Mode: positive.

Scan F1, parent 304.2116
strong (>30%): 243.1588 [C13H23O4+ (loss of C2H7NO)] 225.1484 [C13H21O3+ (loss of C2H9NO2)] 207.1378 [C13H19O2+ (loss of C2H11NO3)] 149.0961 [C10H13O+ (loss of C5H17NO4)] 143.1067 [C8H15O2+ (loss of C7H15NO3)]
medium (5-30%): 304.2121 [C15H30NO5+ (precursor)] 259.1542 [C13H23O5+ (loss of C2H7N)] 241.1433 [C13H21O4+ (loss of C2H9NO)] 223.1333 [C13H19O3+ (loss of C2H11NO2)] 205.1225 [C13H17O2+ (loss of C2H13NO3)] 189.1276 [C13H17O+ (loss of C2H13NO4)] 167.1071 [C10H15O2+ (loss of C5H15NO3)] 161.1326 [C12H17+ (loss of C3H13NO5)] 153.0916 [C9H13O2+ (loss of C6H17NO3)] 148.0603 139.0392 [C7H7O3+ (loss of C8H23NO2)] 130.0502 125.0962 [C8H13O+ (loss of C7H17NO4)] 123.0809 [C8H11O+ (loss of C7H19NO4)] 121.1014 [C9H13+ (loss of C6H17NO5)] 119.0859 [C9H11+ (loss of C6H19NO5)] 109.1018 [C8H13+ (loss of C7H17NO5)] 101.0600 [C5H9O2+] 99.0444 [C5H7O2+] 90.9773 88.0399 85.0654 [C5H9O+] 74.0972
Call: Ion C15H30NO5+, likely [M+NH4]+ of C15H26O5; structure open. Observed at 151 s.

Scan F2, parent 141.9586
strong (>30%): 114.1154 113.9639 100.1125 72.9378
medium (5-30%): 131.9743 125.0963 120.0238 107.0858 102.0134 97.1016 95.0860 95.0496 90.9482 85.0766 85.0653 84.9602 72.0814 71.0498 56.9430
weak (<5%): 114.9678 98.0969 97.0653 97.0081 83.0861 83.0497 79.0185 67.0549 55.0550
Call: Reads as inorganic or metal-containing ion. Observed at 151 s.

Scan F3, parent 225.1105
strong (>30%): 225.1096 [C10H18NaO4+ (precursor)] 209.1535 191.1429 173.1324 153.0909 [C9H13O2+ (loss of CH5NaO2)] 151.1117 [C10H15O+ (loss of H3NaO3)] 133.1013 [C10H13+ (loss of H5NaO4)] 127.0755 [C7H11O2+ (loss of C3H7NaO2)] 123.0806 [C8H11O+ (loss of C2H7NaO3)] 121.1013 [C9H13+ (loss of CH5NaO4)] 109.1015 [C8H13+ (loss of C2H5NaO4)] 99.0445 [C5H7O2+ (loss of C5H11NaO2)] 71.0498 [C4H7O+ (loss of C6H11NaO3)]
medium (5-30%): 149.1326 149.0961 [C10H13O+ (loss of H5NaO3)] 135.0804 [C9H11O+ (loss of CH7NaO3)] 125.0963 [C8H13O+ (loss of C2H5NaO3)] 119.0857 [C9H11+ (loss of CH7NaO4)] 111.0807 [C7H11O+ (loss of C3H7NaO3)] 109.0651 [C7H9O+ (loss of C3H9NaO3)] 107.0858 [C8H11+ (loss of C2H7NaO4)] 105.0704 [C8H9+ (loss of C2H9NaO4)] 99.0808 [C6H11O+ (loss of C4H7NaO3)] 95.0861 [C7H11+ (loss of C3H7NaO4)] 93.0703 [C7H9+ (loss of C3H9NaO4)] 85.0654 [C5H9O+ (loss of C5H9NaO3)] 83.0497 [C5H7O+ (loss of C5H11NaO3)] 81.0704 [C6H9+ (loss of C4H9NaO4)]
Call: Best ion formula, uncertain: C10H18NaO4+. This spectrum alone may not be enough to confirm it. Observed at 152 s.

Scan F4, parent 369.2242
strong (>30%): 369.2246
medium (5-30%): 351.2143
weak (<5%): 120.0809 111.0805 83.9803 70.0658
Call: Losses from the precursor: H2O to 351.2143. Small ions: 120.0809 C8H10N+, 111.0805 C7H11O+. Often a marker: 120.0809 (phenylalanine immonium); isomers are possible. Observed at 152 s.

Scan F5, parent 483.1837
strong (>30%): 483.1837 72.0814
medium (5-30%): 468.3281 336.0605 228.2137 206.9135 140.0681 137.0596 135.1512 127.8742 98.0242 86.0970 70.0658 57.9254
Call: Small ions: 98.0242 C4H4NO2+, 86.0970 C5H12N+. Often a marker: 86.0970 (leucine or isoleucine immonium); isomers are possible. Observed at 153 s.

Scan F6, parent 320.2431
strong (>30%): 111.0807 [C7H11O+]
medium (5-30%): 287.1478 283.9485 269.1384 257.1744 [C14H25O4+ (loss of C2H9NO)] 251.1274 240.0502 239.1635 221.1538 [C14H21O2+ (loss of C2H13NO3)] 212.0556 203.1428 [C14H19O+ (loss of C2H15NO4)] 194.0446 181.1221 149.0963 [C10H13O+ (loss of C6H21NO4)] 141.0910 [C8H13O2+ (loss of C8H21NO3)] 139.1119 [C9H15O+ (loss of C7H19NO4)] 137.0458 127.0755 [C7H11O2+ (loss of C9H23NO3)] 125.0962 [C8H13O+ (loss of C8H21NO4)] 121.1012 [C9H13+ (loss of C7H21NO5)] 112.0840 99.0810 [C6H11O+] 99.0445 [C5H7O2+] 95.0859 [C7H11+] 84.0450 81.0705 [C6H9+] 74.0971
weak (<5%): 166.8223
Call: Ion C16H34NO5+, likely [M+NH4]+ of C16H30O5; structure open. Observed at 154 s.

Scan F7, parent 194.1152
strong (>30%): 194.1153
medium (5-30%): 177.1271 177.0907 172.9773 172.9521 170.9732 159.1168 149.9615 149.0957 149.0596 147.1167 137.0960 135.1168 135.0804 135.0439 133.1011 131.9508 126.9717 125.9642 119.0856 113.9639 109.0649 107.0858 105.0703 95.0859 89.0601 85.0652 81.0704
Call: Small ions: 95.0859 C7H11+, 89.0601 C4H9O2+, 85.0652 C5H9O+, 81.0704 C6H9+. Often a marker: 89.0601 (polyethylene glycol unit); isomers are possible. Observed at 154 s.

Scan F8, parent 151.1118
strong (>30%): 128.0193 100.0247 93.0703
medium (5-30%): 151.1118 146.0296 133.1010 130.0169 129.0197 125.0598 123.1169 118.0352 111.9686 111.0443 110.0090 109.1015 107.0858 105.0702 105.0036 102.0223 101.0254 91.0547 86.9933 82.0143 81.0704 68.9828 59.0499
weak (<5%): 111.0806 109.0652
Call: The ion is C10H15O+. Some main peaks are unassigned, so the spectrum may be mixed. Observed at 155 s.

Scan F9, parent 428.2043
strong (>30%): 184.0733 [C5H15NO4P+] 104.1073 [C5H14NO+]
medium (5-30%): 428.2039 [C17H35NO9P+ (precursor)] 237.1230 185.0769 86.0969 [C5H12N+]
weak (<5%): 410.1938 245.1375 189.1121 136.0755 125.0965 124.9998 [C2H6O4P+] 105.1107 70.0658 60.0816 [C3H10N+]
Call: Likely the lipid LPC 9:1;O2 (C17H34NO9P, [M+H]+). Observed at 155 s.

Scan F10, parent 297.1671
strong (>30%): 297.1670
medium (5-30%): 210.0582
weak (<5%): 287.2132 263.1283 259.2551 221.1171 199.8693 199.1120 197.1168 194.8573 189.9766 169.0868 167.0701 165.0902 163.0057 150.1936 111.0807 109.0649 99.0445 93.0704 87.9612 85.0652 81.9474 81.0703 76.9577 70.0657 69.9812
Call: Small ions: 111.0807 C7H11O+, 99.0445 C5H7O2+, 93.0704 C7H9+, 85.0652 C5H9O+, 81.0703 C6H9+, 70.0657 C4H8N+. Often a marker: 70.0657 (proline immonium); isomers are possible. Observed at 155 s.

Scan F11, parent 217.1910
strong (>30%): 173.1172 172.1332 [C9H18NO2+ (loss of C2H7N)] 155.1066 151.0754 125.0963 [C8H13O+ (loss of C3H12N2O)] 123.0806 109.1015 [C8H13+ (loss of C3H12N2O2)] 107.0859 [C8H11+ (loss of C3H14N2O2)] 97.1016 [C7H13+ (loss of C4H12N2O2)] 83.0861 [C6H11+ (loss of C5H14N2O2)] 79.0548 [C6H7+ (loss of C5H18N2O2)] 55.0550 [C4H7+ (loss of C7H18N2O2)]
medium (5-30%): 183.1017 176.9721 174.1206 173.1367 172.9523 143.1067 [C8H15O2+ (loss of C3H10N2)] 137.0960 119.0858 [C9H11+ (loss of C2H14N2O2)] 105.0702 [C8H9+ (loss of C3H16N2O2)] 98.1050 95.0860 [C7H11+ (loss of C4H14N2O2)] 81.0704 [C6H9+ (loss of C5H16N2O2)] 69.0706 [C5H9+ (loss of C6H16N2O2)] 67.0550 [C5H7+ (loss of C6H18N2O2)] 57.0343 [C3H5O+ (loss of C8H20N2O)] 55.0187 [C3H3O+ (loss of C8H22N2O)]
Call: Best ion formula, uncertain: C11H25N2O2+. Another ion of the same compound would help confirm this. Observed at 157 s.

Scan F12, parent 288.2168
strong (>30%): 225.1486 [C13H21O3+ (loss of C2H9NO)] 221.0758 219.0807 209.1538 [C13H21O2+ (loss of C2H9NO2)] 207.1379 [C13H19O2+ (loss of C2H11NO2)] 125.0963 [C8H13O+ (loss of C7H17NO3)] 99.0445 [C5H7O2+ (loss of C10H23NO2)]
medium (5-30%): 255.1228 237.1119 208.1412 195.1016 191.1065 189.1275 [C13H17O+ (loss of C2H13NO3)] 167.1066 153.0911 [C9H13O2+ (loss of C6H17NO2)] 151.1117 [C10H15O+ (loss of C5H15NO3)] 149.0962 [C10H13O+ (loss of C5H17NO3)] 137.0962 [C9H13O+ (loss of C6H17NO3)] 135.0805 [C9H11O+ (loss of C6H19NO3)] 127.1119 [C8H15O+ (loss of C7H15NO3)] 127.0754 [C7H11O2+ (loss of C8H19NO2)] 109.1015 [C8H13+ (loss of C7H17NO4)] 109.0652 [C7H9O+ (loss of C8H21NO3)] 105.0704 [C8H9+ (loss of C7H21NO4)] 101.0601 [C5H9O2+ (loss of C10H21NO2)] 99.0808 [C6H11O+ (loss of C9H19NO3)] 95.0860 [C7H11+ (loss of C8H19NO4)] 93.0704 [C7H9+ (loss of C8H21NO4)]
Call: Ion C15H30NO4+, likely [M+NH4]+ of C15H26O4; structure open. Observed at 158 s.

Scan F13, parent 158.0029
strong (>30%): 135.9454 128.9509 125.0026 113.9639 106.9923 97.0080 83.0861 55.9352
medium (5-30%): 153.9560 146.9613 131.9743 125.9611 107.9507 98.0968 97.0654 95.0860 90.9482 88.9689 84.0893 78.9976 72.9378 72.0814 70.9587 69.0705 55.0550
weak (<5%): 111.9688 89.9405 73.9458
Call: Reads as iron adduct ion (FeC5H10O2+). Observed at 158 s.

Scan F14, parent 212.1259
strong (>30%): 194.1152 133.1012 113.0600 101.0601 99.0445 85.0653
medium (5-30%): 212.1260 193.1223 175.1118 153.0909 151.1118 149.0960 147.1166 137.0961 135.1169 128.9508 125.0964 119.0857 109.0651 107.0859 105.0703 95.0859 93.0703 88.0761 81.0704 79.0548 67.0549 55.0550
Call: Losses from the precursor: H2O to 194.1152. Small ions: 101.0601 C5H9O2+, 88.0761 C4H10NO+, 85.0653 C5H9O+. Observed at 158 s.

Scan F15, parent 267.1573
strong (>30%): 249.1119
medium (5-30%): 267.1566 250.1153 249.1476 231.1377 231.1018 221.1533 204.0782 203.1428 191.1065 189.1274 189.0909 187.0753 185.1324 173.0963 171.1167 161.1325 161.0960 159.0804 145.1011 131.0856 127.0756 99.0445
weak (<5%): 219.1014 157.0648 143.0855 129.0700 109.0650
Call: Best ion formula, uncertain: C13H24NaO4+. This scan alone may not settle the call. Observed at 158 s.

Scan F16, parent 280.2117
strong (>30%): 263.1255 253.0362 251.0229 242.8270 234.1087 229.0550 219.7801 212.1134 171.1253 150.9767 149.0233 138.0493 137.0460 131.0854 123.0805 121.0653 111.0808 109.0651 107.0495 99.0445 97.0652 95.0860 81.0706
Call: Best ion formula, uncertain: C13H30NO5+. Another ion of the same compound would help confirm this. Observed at 159 s.

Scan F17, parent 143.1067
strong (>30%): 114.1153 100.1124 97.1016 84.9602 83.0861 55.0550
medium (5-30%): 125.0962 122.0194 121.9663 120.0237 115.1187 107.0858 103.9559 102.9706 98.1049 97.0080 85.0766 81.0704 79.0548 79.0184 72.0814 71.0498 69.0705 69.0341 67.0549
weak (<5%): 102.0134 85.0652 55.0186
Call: Ion C8H15O2+, likely [M+H]+ of C8H14O2; structure open. Some main peaks are unassigned, so the spectrum may be mixed. Observed at 161 s.

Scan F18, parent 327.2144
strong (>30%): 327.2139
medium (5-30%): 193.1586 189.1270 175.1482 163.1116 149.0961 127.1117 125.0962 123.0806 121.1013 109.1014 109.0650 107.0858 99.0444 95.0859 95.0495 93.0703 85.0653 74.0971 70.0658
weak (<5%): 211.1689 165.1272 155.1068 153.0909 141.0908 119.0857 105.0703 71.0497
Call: Small ions: 127.1117 C8H15O+, 125.0962 C8H13O+, 123.0806 C8H11O+, 121.1013 C9H13+, 119.0857 C9H11+, 109.1014 C8H13+, 109.0650 C7H9O+, 107.0858 C8H11+, 105.0703 C8H9+, 99.0444 C5H7O2+, 95.0859 C7H11+, 95.0495 C6H7O+, 93.0703 C7H9+, 85.0653 C5H9O+, 74.0971 C4H12N+, 71.0497 C4H7O+. Observed at 161 s.

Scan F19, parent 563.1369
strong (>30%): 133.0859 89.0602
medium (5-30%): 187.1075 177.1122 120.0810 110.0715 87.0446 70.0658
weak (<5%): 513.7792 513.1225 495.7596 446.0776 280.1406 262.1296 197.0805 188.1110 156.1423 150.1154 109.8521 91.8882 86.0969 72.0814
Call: Small ions: 133.0859 C6H13O3+, 120.0810 C8H10N+, 110.0715 C5H8N3+, 89.0602 C4H9O2+, 87.0446 C4H7O2+, 70.0658 C4H8N+. Often a marker: 133.0859 (polyethylene glycol unit), 89.0602 (polyethylene glycol unit), 70.0658 (proline immonium); isomers are possible. Observed at 162 s.

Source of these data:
Species: Homo sapiens
MS platform: Q Exactive
Study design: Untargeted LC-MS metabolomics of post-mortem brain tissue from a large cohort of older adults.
Sample: material: brain tissue
Dataset: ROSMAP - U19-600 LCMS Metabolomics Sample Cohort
